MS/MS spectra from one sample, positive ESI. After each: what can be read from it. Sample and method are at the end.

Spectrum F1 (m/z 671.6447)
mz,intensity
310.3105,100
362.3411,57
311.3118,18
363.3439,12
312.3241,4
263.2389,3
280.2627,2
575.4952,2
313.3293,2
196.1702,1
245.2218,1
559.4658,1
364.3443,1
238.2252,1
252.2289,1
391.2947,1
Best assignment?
Ion formula probably C44H83N2O2+. This ion alone may not settle the call. Estimated probability 0.65. Eluted at 8.8 min.

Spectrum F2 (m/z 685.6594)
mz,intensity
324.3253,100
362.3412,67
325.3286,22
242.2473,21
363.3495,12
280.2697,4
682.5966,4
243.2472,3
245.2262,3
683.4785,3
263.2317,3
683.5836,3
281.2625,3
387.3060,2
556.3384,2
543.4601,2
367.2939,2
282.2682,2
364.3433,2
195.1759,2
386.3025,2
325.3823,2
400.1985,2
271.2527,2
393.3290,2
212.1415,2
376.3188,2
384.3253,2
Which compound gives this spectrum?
Ranked ion formulas (unconfirmed): C45H85N2O2+ 0.66. If C45H85N2O2+: fragments: 362.3412 C24H44NO+, 324.3253 C21H42NO+, 242.2473 C15H32NO+. Eluted at 8.8 min.

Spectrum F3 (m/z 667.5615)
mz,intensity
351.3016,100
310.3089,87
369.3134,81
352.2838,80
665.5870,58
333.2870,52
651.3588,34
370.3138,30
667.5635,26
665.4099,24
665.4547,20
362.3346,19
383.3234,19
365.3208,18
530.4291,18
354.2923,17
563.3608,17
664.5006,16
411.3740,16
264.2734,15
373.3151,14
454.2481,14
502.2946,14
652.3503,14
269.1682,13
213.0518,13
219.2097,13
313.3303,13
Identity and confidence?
Ion formula probably C39H75N2O6+. This scan alone may not settle the call. Eluted at 8.9 min.

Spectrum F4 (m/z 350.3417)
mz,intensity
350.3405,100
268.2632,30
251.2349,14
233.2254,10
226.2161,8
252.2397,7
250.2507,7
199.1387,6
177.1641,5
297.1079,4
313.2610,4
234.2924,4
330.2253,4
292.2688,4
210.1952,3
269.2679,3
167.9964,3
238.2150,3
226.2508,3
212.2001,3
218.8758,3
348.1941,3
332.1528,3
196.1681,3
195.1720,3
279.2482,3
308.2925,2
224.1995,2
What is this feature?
Fragment formulas: 268.2632 C17H34NO+, 233.2254 C17H29+. Ion formula probably C23H44NO+. Eluted at 8.9 min.

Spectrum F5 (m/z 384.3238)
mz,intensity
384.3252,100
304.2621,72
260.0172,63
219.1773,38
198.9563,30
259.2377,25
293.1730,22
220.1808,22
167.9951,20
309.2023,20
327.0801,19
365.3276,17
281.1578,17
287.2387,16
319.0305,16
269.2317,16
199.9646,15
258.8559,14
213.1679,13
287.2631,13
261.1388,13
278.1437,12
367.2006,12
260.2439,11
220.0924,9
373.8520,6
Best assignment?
Ion formula probably C26H42NO+. This scan alone may not settle the call. Some main peaks are unassigned, so the spectrum may be mixed. Eluted at 8.9 min.

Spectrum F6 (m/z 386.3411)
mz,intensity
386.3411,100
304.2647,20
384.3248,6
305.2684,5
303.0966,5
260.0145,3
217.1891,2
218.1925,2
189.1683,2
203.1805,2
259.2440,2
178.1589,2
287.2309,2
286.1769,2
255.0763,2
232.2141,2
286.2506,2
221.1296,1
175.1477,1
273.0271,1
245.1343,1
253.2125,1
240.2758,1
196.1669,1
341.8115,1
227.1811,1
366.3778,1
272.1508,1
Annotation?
Fragment formulas: 304.2647 C20H34NO+, 178.1589 C12H20N+, 175.1477 C13H19+. Ion formula probably C26H44NO+. Eluted at 9.0 min.

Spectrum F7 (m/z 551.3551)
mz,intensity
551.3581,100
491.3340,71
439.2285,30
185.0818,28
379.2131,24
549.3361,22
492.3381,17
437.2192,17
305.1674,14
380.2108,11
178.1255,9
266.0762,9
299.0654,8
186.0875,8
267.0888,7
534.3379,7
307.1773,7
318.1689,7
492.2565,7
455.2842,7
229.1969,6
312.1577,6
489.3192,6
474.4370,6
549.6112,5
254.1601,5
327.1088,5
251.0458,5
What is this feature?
Ion formula probably C29H52NaO8+. This scan alone may not settle the call. Eluted at 9.0 min.

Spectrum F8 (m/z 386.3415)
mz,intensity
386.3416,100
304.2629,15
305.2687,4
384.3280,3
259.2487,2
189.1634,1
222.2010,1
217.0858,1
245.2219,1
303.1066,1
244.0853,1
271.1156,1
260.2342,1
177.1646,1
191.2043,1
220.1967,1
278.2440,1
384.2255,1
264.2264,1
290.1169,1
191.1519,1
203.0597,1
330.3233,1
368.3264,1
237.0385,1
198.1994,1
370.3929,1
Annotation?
Peaks explained: 304.2629 C20H34NO+, 189.1634 C14H21+, 177.1646 C13H21+. Ion formula probably C26H44NO+. Estimated probability 0.81. Eluted at 9.0 min.

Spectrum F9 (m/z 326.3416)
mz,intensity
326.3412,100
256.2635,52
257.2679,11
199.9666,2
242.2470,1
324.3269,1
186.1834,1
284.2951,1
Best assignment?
Likely formula C21H43NO ([M+H]+, ion C21H44NO+). Likely class: Fatty Acyls. Estimated probability 0.99. Eluted at 9.0 min.
Chance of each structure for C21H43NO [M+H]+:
amylamine-C16:0, CCCCCCCCCCCCCCCC(=O)NCCCCC (16%)
N-(3-methylbutyl)hexadecanamide, CCCCCCCCCCCCCCCC(=O)NCCC(C)C (10%)
CCCCCCCCCCCCCCCC(=O)NCC(C)CC (in silico) (6%)
something else (68%)

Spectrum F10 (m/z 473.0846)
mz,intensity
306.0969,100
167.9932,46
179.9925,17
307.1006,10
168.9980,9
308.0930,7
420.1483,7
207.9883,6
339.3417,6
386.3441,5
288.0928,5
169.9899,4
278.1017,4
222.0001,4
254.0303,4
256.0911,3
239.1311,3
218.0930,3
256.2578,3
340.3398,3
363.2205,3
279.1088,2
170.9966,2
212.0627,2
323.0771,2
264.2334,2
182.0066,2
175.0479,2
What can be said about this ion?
Ranked ion formulas (unconfirmed): C18H21N2O11S+ 0.28. Eluted at 9.2 min.

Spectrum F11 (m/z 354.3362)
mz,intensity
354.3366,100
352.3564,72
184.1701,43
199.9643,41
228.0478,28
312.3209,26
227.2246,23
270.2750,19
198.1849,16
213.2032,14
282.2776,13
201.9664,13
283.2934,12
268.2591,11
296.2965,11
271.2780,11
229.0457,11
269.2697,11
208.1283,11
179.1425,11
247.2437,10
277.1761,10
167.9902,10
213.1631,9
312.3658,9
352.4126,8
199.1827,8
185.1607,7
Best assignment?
Main product ions: 282.2776 C18H36NO+, 198.1849 C12H24NO+, 184.1701 C11H22NO+. Ion formula probably C22H44NO2+. Eluted at 9.2 min.

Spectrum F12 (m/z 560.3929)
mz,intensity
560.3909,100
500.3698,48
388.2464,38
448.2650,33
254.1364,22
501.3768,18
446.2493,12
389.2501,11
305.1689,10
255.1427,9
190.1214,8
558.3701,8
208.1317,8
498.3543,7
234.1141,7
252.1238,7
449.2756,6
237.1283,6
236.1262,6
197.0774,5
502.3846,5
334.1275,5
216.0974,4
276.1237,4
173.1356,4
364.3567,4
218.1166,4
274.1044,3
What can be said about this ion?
Peaks explained: 500.3698 C29H51NNaO4+, 448.2650 C23H39NNaO6+, 388.2464 C21H35NNaO4+, 254.1364 C11H21NNaO4+. Likely formula C31H55NO6 ([M+Na]+, ion C31H55NNaO6+). Estimated probability 0.81. Eluted at 9.2 min.

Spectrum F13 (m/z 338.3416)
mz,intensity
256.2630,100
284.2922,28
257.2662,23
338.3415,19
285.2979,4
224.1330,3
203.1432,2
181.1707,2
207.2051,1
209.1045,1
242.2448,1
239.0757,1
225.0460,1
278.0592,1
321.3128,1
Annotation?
Likely formula C22H43NO ([M+H]+, ion C22H44NO+). This scan alone may not settle the call. Estimated probability 0.87. Eluted at 9.4 min.
Chance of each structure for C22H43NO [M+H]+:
N-cyclohexylhexadecanamide, CCCCCCCCCCCCCCCC(=O)NC1CCCCC1 (19%)
something else (81%)

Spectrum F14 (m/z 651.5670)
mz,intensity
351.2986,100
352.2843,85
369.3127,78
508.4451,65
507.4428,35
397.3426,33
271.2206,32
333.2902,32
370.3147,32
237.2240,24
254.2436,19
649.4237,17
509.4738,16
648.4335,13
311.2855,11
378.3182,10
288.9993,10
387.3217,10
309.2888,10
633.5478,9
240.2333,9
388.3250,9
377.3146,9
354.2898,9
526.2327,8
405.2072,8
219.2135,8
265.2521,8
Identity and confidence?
Fragment formulas: 397.3426 C23H45N2O3+, 352.2843 C21H38NO3+, 351.2986 C21H39N2O2+, 333.2902 C21H37N2O+. Ion formula probably C39H75N2O5+. Eluted at 9.4 min.

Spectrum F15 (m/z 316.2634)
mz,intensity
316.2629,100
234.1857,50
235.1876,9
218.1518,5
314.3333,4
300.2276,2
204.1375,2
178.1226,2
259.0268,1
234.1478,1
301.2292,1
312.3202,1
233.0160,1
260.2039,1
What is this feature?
Ranked ion formulas (unconfirmed): C21H34NO+ 0.76. If C21H34NO+: assigned ions: 234.1857 C15H24NO+, 204.1375 C13H18NO+. Eluted at 9.5 min.

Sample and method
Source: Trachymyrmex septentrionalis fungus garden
MS platform: maXis
Method: C18 reversed phase, ESI, maXis Q-TOF
Extract: dichloromethane/methanol
Material: fungus garden
Data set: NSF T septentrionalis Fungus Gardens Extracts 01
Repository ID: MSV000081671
